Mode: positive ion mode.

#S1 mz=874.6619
over 30% | 184.0725
5 to 30% | 813.5604, 872.6533, 874.6658 [precursor]
up to 5% | 185.0714, 203.1722, 278.9552, 327.2931, 377.2124, 405.2401, 532.5132, 588.4499, 608.2355, 649.5262, 665.5930, 671.6166, 786.5225, 814.6040, 815.5888 [C49H84O7P+], 815.6370, 817.5951, 819.6262, 872.5959
ID: C52H93NO7P+; most likely C52H92NO7P as [M+H]+. No structure assigned. A better scan would help confirm this. Elutes at 617 s.

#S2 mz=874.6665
over 30% | 184.0718
5 to 30% | 185.0730, 808.5856, 816.5998, 817.6036 [C49H86O7P+], 872.6276, 874.6625 [precursor]
up to 5% | 86.0969 [C5H12N+], 146.9800, 186.0688, 252.2732, 255.2079, 263.2688, 337.2364, 749.5041, 760.5630, 760.6321, 810.6058, 813.5784, 815.5979 [C49H84O7P+], 819.6084, 869.8655, 871.6400
ID: Likely the lipid PC O-44:7 (C52H92NO7P, [M+H]+). A better scan would help confirm this. Elutes at 623 s.

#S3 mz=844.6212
over 30% | 184.0733
5 to 30% | 185.0781, 785.5451 [C45H79NaO7P+], 787.5516 [C45H81NaO7P+], 844.6187 [precursor]
up to 5% | 184.1338, 306.3242, 335.3427, 506.4730, 582.2589, 641.5944, 661.5481, 723.4863, 750.5237, 782.5141, 784.5381, 786.5198, 789.5681, 789.6353, 840.6500, 842.6373
ID: Tentative composition C48H88NNaO7P+. Elutes at 623 s.

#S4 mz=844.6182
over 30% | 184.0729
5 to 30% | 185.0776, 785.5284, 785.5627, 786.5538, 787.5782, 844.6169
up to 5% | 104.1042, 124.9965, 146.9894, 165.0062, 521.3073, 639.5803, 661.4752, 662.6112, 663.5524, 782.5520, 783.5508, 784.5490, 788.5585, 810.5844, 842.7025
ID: Tentative composition C48H88NNaO7P+. A better scan would help confirm this. Elutes at 625 s.

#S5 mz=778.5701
over 30% | 146.9811, 184.0727, 597.4803, 723.4932
5 to 30% | 86.0955 [C5H12N+], 185.0764, 361.2729 [C23H37O3+], 387.2872 [C25H39O3+], 389.3016 [C25H41O3+], 390.3006 [C24H40NO3+], 575.4952, 577.5145 [C37H69O4+], 598.4877, 599.4963, 721.4745, 722.4755, 775.6268
up to 5% | 109.0991, 124.9966, 186.0781, 307.2965 [C21H39O+], 338.2720, 362.2752, 388.2952, 392.2877 [C20H43NO4P+], 418.3033, 420.3182, 576.5001, 600.5007, 637.5509, 639.5598, 724.4902, 732.4999, 774.6229, 775.5295, 776.5489
ID: Tentative composition C45H81NO7P+. A better scan would help confirm this. Elutes at 636 s.

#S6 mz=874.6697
over 30% | 184.0739
5 to 30% | 147.9848, 490.2973, 624.4910, 758.5684, 806.5640, 808.5947 [C50H83NO5P+], 811.5585, 812.5553, 813.5715, 815.5942 [C49H84O7P+], 816.6052, 874.6664 [precursor]
up to 5% | 124.9992 [C2H6O4P+], 519.3832, 529.1390, 694.4910
ID: Likely the lipid PC O-44:7 (C52H92NO7P, [M+H]+). Elutes at 639 s.

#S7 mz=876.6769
over 30% | 184.0726
5 to 30% | 124.0915, 124.9963, 167.0312, 186.1542, 506.3422, 815.6070, 817.5889, 874.6599
up to 5% | 98.9832 [H4O4P+], 309.2473, 807.5567, 816.6138, 818.6258, 872.6545
ID: A weak lead: PC O-44:6, C52H94NO7P, [M+H]+. Elutes at 650 s.

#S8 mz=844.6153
over 30% | 184.0722
5 to 30% | 146.9832 [C4H4O4P+], 185.0694, 186.0770, 264.2712, 365.1097, 597.5208 [C40H69O3+], 640.5763, 659.5814, 784.5496, 785.5348, 785.5830 [C48H82O6P+], 787.5399, 842.5465
up to 5% | 169.1958 [C12H25+], 213.1667, 758.4814, 780.5611 [C48H79NO5P+], 788.5334, 789.5749 [C47H82O7P+], 844.6163 [precursor]
ID: A weak lead: PC O-42:8, C50H86NO7P, [M+H]+. A better scan would help confirm this. Elutes at 653 s.

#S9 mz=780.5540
over 30% | 184.0734
5 to 30% | 146.9819 [C2H5NaO4P+], 597.4838, 599.5009, 721.4829, 723.4943 [C39H73NaO8P+], 780.5545 [precursor]
up to 5% | 164.9908, 185.0765, 337.2752, 361.2738, 362.2779, 389.3026, 390.3100, 575.5027, 576.5105, 577.5169, 578.5277, 598.4903, 600.5071, 641.5823, 722.4847, 724.5117
ID: Tentative composition C42H80NNaO8P+. Elutes at 655 s.

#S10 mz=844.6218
over 30% | 184.0726, 844.6194 [precursor]
5 to 30% | 237.1078 [C11H18NaO4+], 283.1206, 371.1025, 379.2018, 481.2296, 639.5593, 662.5558, 783.5240, 785.5444 [C45H79NaO7P+], 786.5378 [C44H78NNaO7P+], 786.7985, 787.5406, 789.5712, 822.4634, 836.4890, 842.6867
ID: Tentative composition C48H88NNaO7P+. Elutes at 657 s.

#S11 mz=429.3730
over 30% | 165.0909 [C10H13O2+], 177.0915 [C11H13O2+]
5 to 30% | 131.0846 [C10H11+], 137.0950 [C9H13O+], 145.1019 [C11H13+], 149.0957 [C10H13O+], 151.0755 [C9H11O2+], 161.0980, 163.1117 [C11H15O+], 165.0610, 166.0924, 167.0741, 175.1095 [C12H15O+], 177.1327, 187.1109 [C13H15O+], 191.1111, 203.1038, 205.1239, 219.1373 [C14H19O2+], 247.1664 [C16H23O2+], 414.3456
up to 5% | 107.0855 [C8H11+], 135.0811 [C9H11O+], 135.1179, 137.0639, 147.0780, 162.0657, 173.0965 [C12H13O+], 176.0847, 178.0969, 190.0963, 192.1152, 201.1281 [C14H17O+], 221.1203, 275.2014, 429.3709 [precursor]
ID: Tentative composition C29H49O2+. Elutes at 663 s.
Chance of each structure for C29H48O2 [M+H]+: Cc1c(C)c2c(c(C)c1O)C=CC(C)(CCCC(C)CCCC(C)CCCC(C)C)O2 0.30 | C=C(C)C(CCC(C)CCCC(C)C)CCC1(C)CCc2c(C)c(O)c(C)c(C)c2O1 0.04 | Cc1c(C)c2c(c(C)c1O)CCC(C)(CCCC(C)CCCC(C)CCC1CC1C)O2 0.03 | other 0.63

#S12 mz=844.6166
over 30% | 184.0712
5 to 30% | 146.9799 [C2H5NaO4P+], 185.0773, 289.9806, 337.0875, 395.1601, 641.6246 [C44H81O2+], 643.6155, 660.5212, 660.6150, 721.4463, 780.5890, 781.5003, 783.5361, 783.8812, 785.5408 [C45H79NaO7P+], 787.5580 [C45H81NaO7P+], 788.5891, 789.5610, 841.6044, 841.6838, 842.6279
ID: Tentative composition C48H88NNaO7P+. Elutes at 665 s.

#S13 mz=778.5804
over 30% | 146.9820, 184.0730
5 to 30% | 164.0104 [C4H7NO4P+], 185.0770, 361.2738 [C23H37O3+], 389.3068, 575.5115, 576.5040 [C33H71NO4P+], 577.5192, 597.4891, 598.4927, 599.5002 [C39H67O4+], 721.4873, 722.4898, 723.4985
up to 5% | 87.0991, 91.0545, 123.1203, 164.9901, 186.0791, 203.1786, 263.2363, 307.3000, 358.3098, 387.2861, 390.3118, 392.2927, 441.2373 [C23H38O6P+], 639.5690, 720.5916, 732.5147, 774.5326, 774.6237, 775.6584, 776.5545, 776.6435
ID: Tentative composition C45H81NO7P+. A better scan would help confirm this. Elutes at 667 s.

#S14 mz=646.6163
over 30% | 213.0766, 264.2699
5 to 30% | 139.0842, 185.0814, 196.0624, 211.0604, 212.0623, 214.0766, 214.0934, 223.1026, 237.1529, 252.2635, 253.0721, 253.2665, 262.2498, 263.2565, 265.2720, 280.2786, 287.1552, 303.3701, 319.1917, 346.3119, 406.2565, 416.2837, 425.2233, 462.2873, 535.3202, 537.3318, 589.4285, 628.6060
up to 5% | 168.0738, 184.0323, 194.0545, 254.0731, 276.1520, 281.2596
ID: The ion is C42H80NO3+. A better scan would help confirm this. Elutes at 669 s.

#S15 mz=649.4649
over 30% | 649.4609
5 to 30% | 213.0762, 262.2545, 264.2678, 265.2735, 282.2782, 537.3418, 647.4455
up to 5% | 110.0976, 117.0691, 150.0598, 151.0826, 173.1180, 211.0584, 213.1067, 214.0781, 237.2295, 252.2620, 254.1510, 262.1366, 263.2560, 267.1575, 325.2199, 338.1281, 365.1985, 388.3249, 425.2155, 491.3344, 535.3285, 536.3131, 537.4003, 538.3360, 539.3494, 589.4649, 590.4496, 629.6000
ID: Tentative composition C38H65O8+. A better scan would help confirm this. Elutes at 670 s.

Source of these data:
Organism: Homo sapiens
Mass spectrometer: maXis
Preparation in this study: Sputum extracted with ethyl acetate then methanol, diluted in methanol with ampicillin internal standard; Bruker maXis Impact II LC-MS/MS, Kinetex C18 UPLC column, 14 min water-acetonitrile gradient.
Clinical group: cystic fibrosis
Extract: ethyl acetate and methanol
Material: sputum
Method: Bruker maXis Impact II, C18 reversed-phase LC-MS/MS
Title: Longitudinal CF Sputum Samples
Tags: Cystic Fibrosis
Repository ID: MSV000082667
